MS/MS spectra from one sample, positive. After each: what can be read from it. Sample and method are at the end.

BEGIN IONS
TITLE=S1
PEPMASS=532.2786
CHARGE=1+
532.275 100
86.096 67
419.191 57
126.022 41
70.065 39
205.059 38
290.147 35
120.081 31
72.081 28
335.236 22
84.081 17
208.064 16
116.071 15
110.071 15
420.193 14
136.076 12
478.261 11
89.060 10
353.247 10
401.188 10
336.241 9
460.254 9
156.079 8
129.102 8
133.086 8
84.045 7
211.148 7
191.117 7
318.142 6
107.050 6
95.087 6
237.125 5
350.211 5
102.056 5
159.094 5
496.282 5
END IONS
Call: Tentative composition C26H38N5O7+. This spectrum alone may not be enough to confirm it. RT 3.0 min.
Assigned peaks: 70.065 = C4H8N+ | 72.081 = C4H10N+ | 84.045 = C4H6NO+ | 84.081 = C5H10N+ | 86.096 = C5H12N+ | 95.087 = C7H11+ | 102.056 = C4H8NO2+ | 107.050 = C7H7O+ | 110.071 = C5H8N3+ | 116.071 = C5H10NO2+ | 120.081 = C8H10N+ | 129.102 = C6H13N2O+ | 136.076 = C8H10NO+ | 211.148 = C16H19+ | 237.125 = C12H17N2O3+ | 290.147 = C10H20N5O5+ | 318.142 = C11H20N5O6+ | 350.211 = C23H28NO2+ | 401.188 = C25H25N2O3+ | 419.191 = C20H27N4O6+ | 460.254 = C23H34N5O5+ loss of C3H4O2 | 532.275 = C26H38N5O7+ precursor

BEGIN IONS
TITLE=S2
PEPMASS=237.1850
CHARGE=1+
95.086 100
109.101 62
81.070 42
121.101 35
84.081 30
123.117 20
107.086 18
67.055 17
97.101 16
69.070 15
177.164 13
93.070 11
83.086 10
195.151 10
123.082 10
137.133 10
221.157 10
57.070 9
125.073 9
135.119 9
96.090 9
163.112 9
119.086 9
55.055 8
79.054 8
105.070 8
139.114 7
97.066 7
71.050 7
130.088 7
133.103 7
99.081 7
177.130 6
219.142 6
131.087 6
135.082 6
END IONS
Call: Mass differences fit C2H4O2 to 177.164. Small ions: 137.133 C10H17+, 123.117 C9H15+, 119.086 C9H11+, 109.101 C8H13+, 107.086 C8H11+, 105.070 C8H9+, 99.081 C6H11O+, 97.101 C7H13+, 97.066 C6H9O+, 95.086 C7H11+, 93.070 C7H9+, 83.086 C6H11+, 81.070 C6H9+, 79.054 C6H7+, 71.050 C4H7O+, 69.070 C5H9+, 67.055 C5H7+, 57.070 C4H9+, 55.055 C4H7+. RT 3.0 min.

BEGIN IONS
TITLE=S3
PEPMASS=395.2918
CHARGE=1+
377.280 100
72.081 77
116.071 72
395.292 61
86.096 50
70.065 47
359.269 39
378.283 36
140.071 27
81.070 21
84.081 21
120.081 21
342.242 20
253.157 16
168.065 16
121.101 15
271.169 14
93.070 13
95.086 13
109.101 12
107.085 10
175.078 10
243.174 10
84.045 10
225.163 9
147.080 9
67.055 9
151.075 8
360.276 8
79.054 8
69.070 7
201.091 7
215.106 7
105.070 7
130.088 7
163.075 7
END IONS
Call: Ion C22H39N2O4+, likely [M+H]+ of C22H38N2O4; structure open. RT 2.9 min.
Assigned peaks: 67.055 = C5H7+ | 69.070 = C5H9+ | 70.065 = C4H8N+ | 72.081 = C4H10N+ | 79.054 = C6H7+ | 81.070 = C6H9+ | 84.045 = C4H6NO+ | 84.081 = C5H10N+ | 86.096 = C5H12N+ | 93.070 = C7H9+ | 95.086 = C7H11+ | 105.070 = C8H9+ | 107.085 = C8H11+ | 109.101 = C8H13+ | 116.071 = C5H10NO2+ | 120.081 = C8H10N+ | 140.071 = C7H10NO2+ | 147.080 = C10H11O+ | 151.075 = C9H11O2+ | 163.075 = C10H11O2+ | 168.065 = C8H10NO3+ | 201.091 = C13H13O2+ | 215.106 = C14H15O2+ | 342.242 = C22H32NO2+ loss of 2 H2O + NH3 | 359.269 = C22H35N2O2+ loss of 2 H2O | 377.280 = C22H37N2O3+ loss of H2O | 395.292 = C22H39N2O4+ precursor

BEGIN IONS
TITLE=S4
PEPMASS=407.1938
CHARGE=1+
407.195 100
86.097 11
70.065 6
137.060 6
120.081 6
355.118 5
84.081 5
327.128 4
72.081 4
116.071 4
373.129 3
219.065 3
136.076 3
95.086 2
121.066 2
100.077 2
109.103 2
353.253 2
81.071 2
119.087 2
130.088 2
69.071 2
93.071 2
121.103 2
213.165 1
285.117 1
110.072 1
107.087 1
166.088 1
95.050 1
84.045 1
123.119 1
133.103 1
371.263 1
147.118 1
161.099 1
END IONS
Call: Ion C22H28N2NaO4+, likely [M+Na]+ of C22H28N2O4; structure open. Another ion of the same compound would help confirm this. RT 3.1 min.
Assigned peaks: 69.071 = C5H9+ | 70.065 = C4H8N+ | 72.081 = C4H10N+ | 81.071 = C6H9+ | 84.045 = C4H6NO+ | 84.081 = C5H10N+ | 86.097 = C5H12N+ | 93.071 = C7H9+ | 95.050 = C6H7O+ | 95.086 = C7H11+ | 100.077 = C5H10NO+ | 107.087 = C8H11+ | 109.103 = C8H13+ | 116.071 = C5H10NO2+ | 120.081 = C8H10N+ | 121.066 = C8H9O+ | 136.076 = C8H10NO+ | 137.060 = C8H9O2+ | 213.165 = C16H21+ | 219.065 = C12H11O4+ | 407.195 = C22H28N2NaO4+ precursor

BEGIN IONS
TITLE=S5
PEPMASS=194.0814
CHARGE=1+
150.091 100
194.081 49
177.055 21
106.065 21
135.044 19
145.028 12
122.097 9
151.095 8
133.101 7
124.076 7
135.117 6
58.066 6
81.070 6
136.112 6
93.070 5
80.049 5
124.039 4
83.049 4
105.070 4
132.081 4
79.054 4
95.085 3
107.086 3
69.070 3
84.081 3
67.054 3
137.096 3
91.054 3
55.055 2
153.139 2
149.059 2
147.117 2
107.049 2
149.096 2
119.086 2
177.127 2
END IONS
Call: Tentative composition C10H12NO3+. RT 2.8 min.
Assigned peaks: 58.066 = C3H8N+ | 80.049 = C5H6N+ | 81.070 = C6H9+ | 83.049 = C5H7O+ | 93.070 = C7H9+ | 105.070 = C8H9+ loss of C2H3NO3 | 106.065 = C7H8N+ loss of C3H4O3 | 122.097 = C8H12N+ loss of C2O3 | 124.039 = C6H6NO2+ loss of C4H6O | 124.076 = C7H10NO+ loss of C3H2O2 | 135.044 = C8H7O2+ loss of C2H5NO | 145.028 = C9H5O2+ loss of CH7NO | 150.091 = C9H12NO+ loss of CO2 | 177.055 = C10H9O3+ loss of NH3 | 194.081 = C10H12NO3+ precursor

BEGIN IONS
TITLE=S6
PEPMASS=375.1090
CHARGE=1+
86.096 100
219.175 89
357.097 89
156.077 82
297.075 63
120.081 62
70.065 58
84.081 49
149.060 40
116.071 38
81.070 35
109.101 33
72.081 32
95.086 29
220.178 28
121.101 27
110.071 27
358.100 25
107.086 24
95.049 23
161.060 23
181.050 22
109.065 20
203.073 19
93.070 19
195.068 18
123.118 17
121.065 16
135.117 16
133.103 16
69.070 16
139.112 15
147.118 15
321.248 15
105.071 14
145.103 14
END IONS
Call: Mass differences fit H2O to 357.097. Small ions: 135.117 C10H15+, 123.118 C9H15+, 120.081 C8H10N+, 116.071 C5H10NO2+, 109.101 C8H13+, 107.086 C8H11+, 105.071 C8H9+, 95.086 C7H11+, 93.070 C7H9+, 86.096 C5H12N+, 84.081 C5H10N+, 81.070 C6H9+, 72.081 C4H10N+, 70.065 C4H8N+, 69.070 C5H9+. RT 3.0 min.

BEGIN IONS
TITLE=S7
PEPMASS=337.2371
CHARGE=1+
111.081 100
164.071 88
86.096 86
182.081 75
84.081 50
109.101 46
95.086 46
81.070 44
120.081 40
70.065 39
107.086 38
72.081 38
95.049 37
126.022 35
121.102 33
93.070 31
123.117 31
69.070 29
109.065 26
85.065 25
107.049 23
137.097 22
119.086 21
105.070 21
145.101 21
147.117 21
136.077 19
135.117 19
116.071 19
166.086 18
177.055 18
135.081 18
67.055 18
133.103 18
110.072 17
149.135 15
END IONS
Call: Small ions: 147.117 C11H15+, 145.101 C11H13+, 135.117 C10H15+, 123.117 C9H15+, 120.081 C8H10N+, 119.086 C9H11+, 116.071 C5H10NO2+, 109.101 C8H13+, 107.086 C8H11+, 105.070 C8H9+, 95.086 C7H11+, 93.070 C7H9+, 86.096 C5H12N+, 84.081 C5H10N+, 81.070 C6H9+, 72.081 C4H10N+, 70.065 C4H8N+, 69.070 C5H9+, 67.055 C5H7+. RT 3.0 min.

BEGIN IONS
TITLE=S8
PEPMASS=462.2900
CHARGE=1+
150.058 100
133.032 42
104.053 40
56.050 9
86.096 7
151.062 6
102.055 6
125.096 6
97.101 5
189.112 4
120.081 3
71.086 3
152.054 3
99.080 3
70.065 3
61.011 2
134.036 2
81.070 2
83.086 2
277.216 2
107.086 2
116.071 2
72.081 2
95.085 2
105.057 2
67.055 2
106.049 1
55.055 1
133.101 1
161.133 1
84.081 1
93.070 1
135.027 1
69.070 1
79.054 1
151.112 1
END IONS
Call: Tentative composition C23H44NO6S+. RT 3.0 min.
Assigned peaks: 56.050 = C3H6N+ | 86.096 = C5H12N+ | 97.101 = C7H13+ | 102.055 = C4H8NO2+ | 104.053 = C4H10NS+ | 125.096 = C8H13O+ | 133.032 = C5H9O2S+ | 150.058 = C5H12NO2S+ | 189.112 = C9H17O4+

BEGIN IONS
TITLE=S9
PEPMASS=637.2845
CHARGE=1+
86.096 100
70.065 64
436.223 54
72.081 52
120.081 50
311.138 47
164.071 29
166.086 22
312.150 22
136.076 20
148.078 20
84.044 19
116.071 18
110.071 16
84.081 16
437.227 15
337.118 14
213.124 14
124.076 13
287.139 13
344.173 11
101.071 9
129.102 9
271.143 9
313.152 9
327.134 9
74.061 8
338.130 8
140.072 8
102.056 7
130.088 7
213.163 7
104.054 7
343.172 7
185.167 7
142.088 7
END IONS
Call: Small ions: 120.081 C8H10N+, 116.071 C5H10NO2+, 102.056 C4H8NO2+, 101.071 C4H9N2O+, 86.096 C5H12N+, 84.081 C5H10N+, 84.044 C4H6NO+, 74.061 C3H8NO+, 72.081 C4H10N+, 70.065 C4H8N+. RT 3.0 min.

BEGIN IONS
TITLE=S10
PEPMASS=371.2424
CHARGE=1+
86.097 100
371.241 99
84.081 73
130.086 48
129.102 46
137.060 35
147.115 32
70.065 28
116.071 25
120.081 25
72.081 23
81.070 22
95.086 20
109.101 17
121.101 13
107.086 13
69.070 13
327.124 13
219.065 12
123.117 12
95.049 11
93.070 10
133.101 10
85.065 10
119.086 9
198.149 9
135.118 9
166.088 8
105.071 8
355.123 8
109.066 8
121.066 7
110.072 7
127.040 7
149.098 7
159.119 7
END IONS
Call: Small ions: 133.101 C10H13+, 123.117 C9H15+, 120.081 C8H10N+, 119.086 C9H11+, 116.071 C5H10NO2+, 109.101 C8H13+, 109.066 C7H9O+, 107.086 C8H11+, 105.071 C8H9+, 95.086 C7H11+, 93.070 C7H9+, 86.097 C5H12N+, 84.081 C5H10N+, 81.070 C6H9+, 72.081 C4H10N+, 70.065 C4H8N+, 69.070 C5H9+. RT 3.0 min.

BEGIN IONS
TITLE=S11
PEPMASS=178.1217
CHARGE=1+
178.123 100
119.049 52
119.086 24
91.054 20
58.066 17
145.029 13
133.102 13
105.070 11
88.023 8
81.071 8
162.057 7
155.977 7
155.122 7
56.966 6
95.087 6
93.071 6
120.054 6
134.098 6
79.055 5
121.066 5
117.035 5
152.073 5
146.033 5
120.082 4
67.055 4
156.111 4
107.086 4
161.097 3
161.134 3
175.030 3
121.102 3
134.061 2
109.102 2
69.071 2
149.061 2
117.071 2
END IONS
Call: Ion C11H16NO+, likely [M+H]+ of C11H15NO; structure open. A better scan would help confirm this. RT 3.1 min.
Assigned peaks: 58.066 = C3H8N+ | 67.055 = C5H7+ | 69.071 = C5H9+ | 79.055 = C6H7+ loss of C5H9NO | 81.071 = C6H9+ loss of C5H7NO | 91.054 = C7H7+ loss of C4H9NO | 93.071 = C7H9+ loss of C4H7NO | 95.087 = C7H11+ loss of C4H5NO | 105.070 = C8H9+ loss of C3H7NO | 107.086 = C8H11+ loss of C3H5NO | 109.102 = C8H13+ loss of C3H3NO | 119.049 = C8H7O+ loss of C3H9N | 119.086 = C9H11+ loss of C2H5NO | 121.066 = C8H9O+ loss of C3H7N | 133.102 = C10H13+ loss of CH3NO | 134.061 = C8H8NO+ loss of C3H8 | 161.097 = C11H13O+ loss of NH3 | 178.123 = C11H16NO+ precursor

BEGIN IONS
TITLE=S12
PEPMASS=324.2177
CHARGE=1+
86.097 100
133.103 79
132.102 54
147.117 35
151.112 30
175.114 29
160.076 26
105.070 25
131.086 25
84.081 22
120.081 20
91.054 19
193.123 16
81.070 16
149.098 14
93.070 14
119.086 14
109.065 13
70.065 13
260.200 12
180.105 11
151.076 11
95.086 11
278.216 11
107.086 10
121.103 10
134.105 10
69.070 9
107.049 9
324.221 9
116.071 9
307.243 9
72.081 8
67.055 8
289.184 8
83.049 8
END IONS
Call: Ion C18H30NO4+, likely [M+H]+ of C18H29NO4; structure open. RT 2.9 min.
Assigned peaks: 67.055 = C5H7+ | 69.070 = C5H9+ | 70.065 = C4H8N+ | 72.081 = C4H10N+ | 81.070 = C6H9+ | 83.049 = C5H7O+ | 84.081 = C5H10N+ | 86.097 = C5H12N+ | 91.054 = C7H7+ | 93.070 = C7H9+ | 95.086 = C7H11+ | 105.070 = C8H9+ | 107.049 = C7H7O+ | 107.086 = C8H11+ | 109.065 = C7H9O+ | 116.071 = C5H10NO2+ | 119.086 = C9H11+ | 120.081 = C8H10N+ | 131.086 = C10H11+ | 132.102 = C6H14NO2+ | 147.117 = C11H15+ | 151.076 = C9H11O2+ | 151.112 = C10H15O+ | 160.076 = C10H10NO+ | 193.123 = C12H17O2+ | 260.200 = C17H26NO+ loss of CH2O2 + H2O

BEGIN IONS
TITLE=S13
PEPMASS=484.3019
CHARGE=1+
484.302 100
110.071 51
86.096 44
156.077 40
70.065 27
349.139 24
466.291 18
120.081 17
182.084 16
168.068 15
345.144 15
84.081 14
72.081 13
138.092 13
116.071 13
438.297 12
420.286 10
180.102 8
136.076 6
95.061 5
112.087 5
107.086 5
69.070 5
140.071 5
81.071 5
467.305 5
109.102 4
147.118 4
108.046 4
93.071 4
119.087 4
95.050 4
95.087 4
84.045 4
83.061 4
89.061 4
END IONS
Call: Tentative composition C24H42N3O7+. A better scan would help confirm this. RT 3.1 min.
Assigned peaks: 69.070 = C5H9+ | 70.065 = C4H8N+ | 72.081 = C4H10N+ | 81.071 = C6H9+ | 83.061 = C4H7N2+ | 84.045 = C4H6NO+ | 84.081 = C5H10N+ | 86.096 = C5H12N+ | 93.071 = C7H9+ | 95.050 = C6H7O+ | 95.061 = C5H7N2+ | 95.087 = C7H11+ | 107.086 = C8H11+ | 108.046 = C6H6NO+ | 109.102 = C8H13+ | 110.071 = C5H8N3+ | 112.087 = C5H10N3+ | 116.071 = C5H10NO2+ | 119.087 = C9H11+ | 120.081 = C8H10N+ | 136.076 = C8H10NO+ | 138.092 = C8H12NO+ | 140.071 = C7H10NO2+ | 147.118 = C11H15+ | 156.077 = C6H10N3O2+ | 180.102 = C10H14NO2+ | 420.286 = C23H38N3O4+ loss of CH2O2 + H2O | 438.297 = C23H40N3O5+ loss of CH2O2 | 466.291 = C24H40N3O6+ loss of H2O | 484.302 = C24H42N3O7+ precursor

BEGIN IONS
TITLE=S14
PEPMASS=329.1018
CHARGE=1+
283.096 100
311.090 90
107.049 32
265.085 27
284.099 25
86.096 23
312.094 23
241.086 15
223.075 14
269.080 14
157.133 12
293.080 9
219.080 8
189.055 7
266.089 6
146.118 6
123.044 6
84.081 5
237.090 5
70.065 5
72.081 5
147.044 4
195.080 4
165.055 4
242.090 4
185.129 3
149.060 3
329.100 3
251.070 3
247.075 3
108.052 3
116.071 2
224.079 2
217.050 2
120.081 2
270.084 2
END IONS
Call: Mass differences fit H2O to 311.090, CH2O2 to 283.096, C2H4O2 to 269.080, CH2O2 + H2O to 265.085. Small ions: 86.096 C5H12N+, 84.081 C5H10N+, 72.081 C4H10N+, 70.065 C4H8N+. RT 2.8 min.

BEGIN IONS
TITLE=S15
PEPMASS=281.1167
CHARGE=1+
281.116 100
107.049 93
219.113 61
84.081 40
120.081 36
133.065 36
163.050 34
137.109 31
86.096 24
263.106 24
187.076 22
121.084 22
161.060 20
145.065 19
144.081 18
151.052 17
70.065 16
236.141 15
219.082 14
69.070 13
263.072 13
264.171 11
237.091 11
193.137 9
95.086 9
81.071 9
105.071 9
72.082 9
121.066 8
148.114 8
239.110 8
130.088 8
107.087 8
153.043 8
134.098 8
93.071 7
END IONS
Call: Mass differences fit H2O to 263.106. Small ions: 144.081 C10H10N+, 120.081 C8H10N+, 107.087 C8H11+, 105.071 C8H9+, 95.086 C7H11+, 93.071 C7H9+, 86.096 C5H12N+, 84.081 C5H10N+, 81.071 C6H9+, 72.082 C4H10N+, 70.065 C4H8N+, 69.070 C5H9+. RT 2.9 min.

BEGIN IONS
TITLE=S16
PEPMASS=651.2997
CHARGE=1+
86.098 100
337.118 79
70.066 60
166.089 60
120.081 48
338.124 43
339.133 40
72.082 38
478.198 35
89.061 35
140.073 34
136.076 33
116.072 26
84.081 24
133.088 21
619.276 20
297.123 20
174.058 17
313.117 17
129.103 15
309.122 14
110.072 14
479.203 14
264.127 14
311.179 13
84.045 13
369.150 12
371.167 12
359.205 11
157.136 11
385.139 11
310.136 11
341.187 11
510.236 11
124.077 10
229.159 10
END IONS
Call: Ion C34H43N4O9+, likely [M+H]+ of C34H42N4O9; structure open. A better scan would help confirm this. RT 3.0 min.
Assigned peaks: 70.066 = C4H8N+ | 72.082 = C4H10N+ | 84.045 = C4H6NO+ | 84.081 = C5H10N+ | 86.098 = C5H12N+ | 110.072 = C5H8N3+ | 120.081 = C8H10N+ | 129.103 = C6H13N2O+ | 136.076 = C8H10NO+ | 229.159 = C16H21O+ | 297.123 = C17H17N2O3+ | 337.118 = C19H17N2O4+ | 338.124 = C16H20NO7+ | 339.133 = C19H19N2O4+ | 341.187 = C20H25N2O3+ | 369.150 = C25H21O3+ | 371.167 = C25H23O3+ | 478.198 = C26H28N3O6+ | 619.276 = C33H39N4O8+ loss of CH4O

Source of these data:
Sample origin: Mus musculus
Acquired on: Q-Exactive
Study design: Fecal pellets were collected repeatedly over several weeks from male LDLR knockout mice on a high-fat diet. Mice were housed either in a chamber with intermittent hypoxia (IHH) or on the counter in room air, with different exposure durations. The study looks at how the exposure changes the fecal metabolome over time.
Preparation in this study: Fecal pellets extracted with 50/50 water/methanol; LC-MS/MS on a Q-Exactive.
Cage: 4
Time: collection 1
Extract: 50/50 water/methanol
Genotype: LDLR knockout
Dose: 8 weeks
Medium: high-fat diet
Treatment: room air control
Material: feces
Latitude and longitude as deposited: 32.84 N, 117.26 W
Setting: On counter
Title: Mouse Fecal Metabolites
